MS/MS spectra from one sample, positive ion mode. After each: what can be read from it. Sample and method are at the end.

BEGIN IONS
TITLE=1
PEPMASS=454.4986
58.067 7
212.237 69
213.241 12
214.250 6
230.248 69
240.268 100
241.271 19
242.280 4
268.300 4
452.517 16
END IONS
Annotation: Tentative composition C30H64NO+. Estimated probability 0.80. Observed at 719 s.
Annotated peaks: 212.237 = C14H30N+; 230.248 = C14H32NO+; 240.268 = C16H34N+; 268.300 = C18H38N+

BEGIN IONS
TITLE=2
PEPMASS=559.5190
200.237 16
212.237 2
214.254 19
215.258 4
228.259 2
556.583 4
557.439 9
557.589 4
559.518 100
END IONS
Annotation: Ion formula C34H68N2NaO2+; adduct and structure open. This ion alone may not settle the call. Observed at 720 s.

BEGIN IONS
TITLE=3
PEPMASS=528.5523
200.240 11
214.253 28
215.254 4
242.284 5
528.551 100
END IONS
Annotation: Tentative composition C37H70N+. Estimated probability 0.51. Observed at 737 s.
Annotated peaks: 214.253 = C14H32N+; 242.284 = C16H36N+; 528.551 = C37H70N+ precursor
Candidates for C37H70N [M]+, with the chance of each: dodecyl-dimethyl-(1-phenylheptadecyl)azanium, CCCCCCCCCCCCCCCCC(c1ccccc1)[N+](C)(C)CCCCCCCCCCCC, p=0.14; something else, p=0.86

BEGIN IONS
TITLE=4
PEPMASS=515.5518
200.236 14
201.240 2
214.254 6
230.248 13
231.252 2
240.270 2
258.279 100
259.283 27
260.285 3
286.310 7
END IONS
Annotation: Tentative composition C32H71N2O2+. Estimated probability 0.66. Observed at 747 s.
Annotated peaks: 200.236 = C13H30N+; 258.279 = C16H36NO+; 286.310 = C18H40NO+

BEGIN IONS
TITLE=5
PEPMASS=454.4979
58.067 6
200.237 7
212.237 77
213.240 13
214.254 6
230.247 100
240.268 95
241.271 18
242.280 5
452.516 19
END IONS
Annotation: Tentative composition C30H64NO+. Estimated probability 0.80. Observed at 748 s.
Annotated peaks: 200.237 = C13H30N+; 212.237 = C14H30N+; 230.247 = C14H32NO+; 240.268 = C16H34N+

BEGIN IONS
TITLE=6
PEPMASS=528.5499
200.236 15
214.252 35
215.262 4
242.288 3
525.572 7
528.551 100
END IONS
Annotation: Tentative composition C37H70N+. Estimated probability 0.73. Observed at 770 s.
Annotated peaks: 200.236 = C13H30N+; 214.252 = C14H32N+; 528.551 = C37H70N+ precursor

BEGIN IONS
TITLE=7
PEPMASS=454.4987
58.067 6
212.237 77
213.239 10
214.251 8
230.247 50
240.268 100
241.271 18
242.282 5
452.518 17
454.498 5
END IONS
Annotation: Tentative composition C30H64NO+. Estimated probability 0.80. Observed at 782 s.
Annotated peaks: 212.237 = C14H30N+; 230.247 = C14H32NO+; 240.268 = C16H34N+; 454.498 = C30H64NO+ precursor

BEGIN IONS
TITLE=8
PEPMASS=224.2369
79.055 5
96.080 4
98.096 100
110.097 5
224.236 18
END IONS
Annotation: Likely formula C15H29N ([M+H]+, ion C15H30N+). Estimated probability 0.71. Observed at 782 s.
Annotated peaks: 96.080 = C6H10N+; 98.096 = C6H12N+; 224.236 = C15H30N+ precursor
Candidates for C15H29N [M+H]+, with the chance of each: 6,8-diethyl-5-propyl-1,2,3,5,6,7,8,8a-octahydroindolizine, CCCC1C(CC)CC(CC)C2CCCN12, p=0.04; CCCCCCCCCCC1=NCCCC1 (in silico), p=0.03; Pentadecanenitrile, CCCCCCCCCCCCCCC#N, p=0.03; something else, p=0.90

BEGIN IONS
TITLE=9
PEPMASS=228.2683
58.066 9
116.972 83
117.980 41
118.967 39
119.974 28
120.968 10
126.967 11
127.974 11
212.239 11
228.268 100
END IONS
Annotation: Reads as inorganic or metal-containing ion. Estimated probability 0.80. Observed at 794 s.

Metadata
Source given for the study: food metagenome
Mass spectrometer: maXis
Extract: ethanol
Method: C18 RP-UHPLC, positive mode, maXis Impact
Title: GFOP - Food - Plate8 normalLQ
Tags: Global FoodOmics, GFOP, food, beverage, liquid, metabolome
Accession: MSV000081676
